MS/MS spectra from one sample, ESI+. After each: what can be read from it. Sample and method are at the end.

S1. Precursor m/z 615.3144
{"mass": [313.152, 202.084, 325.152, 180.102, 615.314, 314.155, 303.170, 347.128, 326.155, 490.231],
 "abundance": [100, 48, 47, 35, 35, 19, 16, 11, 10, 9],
 "ion": ["C16H22N2NaO3+", "C10H13NNaO2+", "C17H22N2NaO3+", "C10H14NO2+", "C33H44N4NaO6+ precursor", "", "", "C22H19O4+", "", ""]}
ID: [M+Na]+ of C33H44N4O6; best candidate, uncertain: Urobilinogen, CCC1=C(C)C(Cc2[nH]c(Cc3[nH]c(CC4NC(=O)C(C)=C4CC)c(C)c3CCC(=O)O)c(CCC(=O)O)c2C)NC1=O. Likely class: Tetrapyrroles and derivatives. Retention time: 5.8 min.
Structure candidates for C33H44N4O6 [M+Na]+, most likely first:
- 0.54 Urobilinogen, CCC1=C(C)C(Cc2[nH]c(Cc3[nH]c(CC4NC(=O)C(C)=C4CC)c(C)c3CCC(=O)O)c(CCC(=O)O)c2C)NC1=O
- 0.16 CCC1=C(C)C(Cc2[nH]c(Cc3[nH]c(CC4NC(=O)C(CC)=C4C)c(C)c3CCC(=O)O)c(CCC(=O)O)c2C)NC1=O
- 0.30 something else

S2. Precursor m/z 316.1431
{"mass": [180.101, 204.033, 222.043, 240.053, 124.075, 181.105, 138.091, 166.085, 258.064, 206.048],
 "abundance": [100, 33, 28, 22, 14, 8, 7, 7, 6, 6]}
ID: Reads as calcium adduct ion (CaC13H26NO5+). Retention time: 5.8 min.

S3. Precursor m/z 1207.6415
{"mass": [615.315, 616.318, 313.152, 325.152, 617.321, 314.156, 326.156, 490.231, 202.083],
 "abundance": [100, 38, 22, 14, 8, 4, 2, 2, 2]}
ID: Ion formula C66H88N8NaO12+; adduct and structure open. Some main peaks are unassigned, so the spectrum may be mixed. Retention time: 5.8 min.

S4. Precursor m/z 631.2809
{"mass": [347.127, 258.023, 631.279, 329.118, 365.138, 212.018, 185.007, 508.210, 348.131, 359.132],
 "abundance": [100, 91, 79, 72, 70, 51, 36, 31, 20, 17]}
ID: Ranked ion formulas (unconfirmed): C27H43N4O13+ (score 0.30, explains 97%). Retention time: 5.8 min.

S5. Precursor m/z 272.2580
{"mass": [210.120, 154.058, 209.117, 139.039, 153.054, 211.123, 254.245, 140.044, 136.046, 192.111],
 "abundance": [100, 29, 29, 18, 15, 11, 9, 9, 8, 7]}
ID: Ion formula C16H34NO2+; adduct and structure open. This scan alone may not settle the call. Some main peaks are unassigned, so the spectrum may be mixed. Retention time: 5.8 min.

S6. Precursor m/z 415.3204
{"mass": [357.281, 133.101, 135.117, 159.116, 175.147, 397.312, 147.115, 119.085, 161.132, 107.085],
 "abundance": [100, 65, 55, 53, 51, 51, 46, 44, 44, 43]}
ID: Ion formula C27H43O3+; adduct and structure open. Retention time: 5.9 min.

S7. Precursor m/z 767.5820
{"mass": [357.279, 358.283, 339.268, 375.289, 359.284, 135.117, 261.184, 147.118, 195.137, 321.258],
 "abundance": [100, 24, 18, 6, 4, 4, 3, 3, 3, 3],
 "ion": ["C24H37O2+", "", "C24H35O+", "C24H39O3+", "", "", "", "", "", ""]}
ID: Tentatively CC(CCC(=O)OC1CCC2(C)C(CCC3C2CC(O)C2(C)C(C(C)CCC(=O)O)CCC32)C1)C1CCC2C3CCC4CC(O)CCC4(C)C3CC(O)C12C or a related isomer (C48H78O7, [M+H]+). Likely class: Steroids and steroid derivatives. Retention time: 6.0 min.
Structure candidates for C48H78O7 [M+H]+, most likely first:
- 0.12 CC(CCC(=O)OC1CCC2(C)C(C1)CC(O)C1C2CCC2(C)C(C(C)CCC(=O)O)CCC12)C1CCC2C3C(O)CC4CC(O)CCC4(C)C3CCC12C
- 0.08 CC(CCC(=O)OC1CCC2(C)C(CCC3C2CC(O)C2(C)C(C(C)CCC(=O)O)CCC32)C1)C1CCC2C3CCC4CC(O)CCC4(C)C3CC(O)C12C
- 0.03 CC(CCC(=O)O)C1CCC2C3C(O)CC4CC(OC(=O)CCC(C)C5CCC6C7CCC8CC(O)CCC8(C)C7CC(O)C56C)CCC4(C)C3CCC12C
- 0.03 CC(CCC(=O)OC1CCC2(C)C(C1)CC(O)C1C2CCC2(C)C(C(C)CCC(=O)O)CCC12)C1CCC2C3CC(O)C4CC(O)CCC4(C)C3CCC12C
- 0.03 CC(CCC(=O)OC1CC2CC(O)CCC2(C)C2CCC3(C)C(C(C)CCC(=O)O)CCC3C12)C1CCC2C3C(O)CC4CC(O)CCC4(C)C3CCC12C
- 0.71 something else

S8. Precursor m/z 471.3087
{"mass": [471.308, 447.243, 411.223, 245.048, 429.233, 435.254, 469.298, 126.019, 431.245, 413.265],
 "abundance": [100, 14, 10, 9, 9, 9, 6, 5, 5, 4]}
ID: Best ion formula, uncertain: C27H44NaO5+. Another ion of the same compound would help confirm this. Retention time: 6.2 min.

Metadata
Sample origin: Acinonyx jubatus
Acquired on: maXis
Study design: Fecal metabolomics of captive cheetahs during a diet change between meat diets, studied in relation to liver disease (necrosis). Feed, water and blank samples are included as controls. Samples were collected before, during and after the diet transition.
Material: feces
Method: C18 positive ESI maXis
Treatment: diet change to new meat diet
Time: DAY 2
Health: healthy
Title: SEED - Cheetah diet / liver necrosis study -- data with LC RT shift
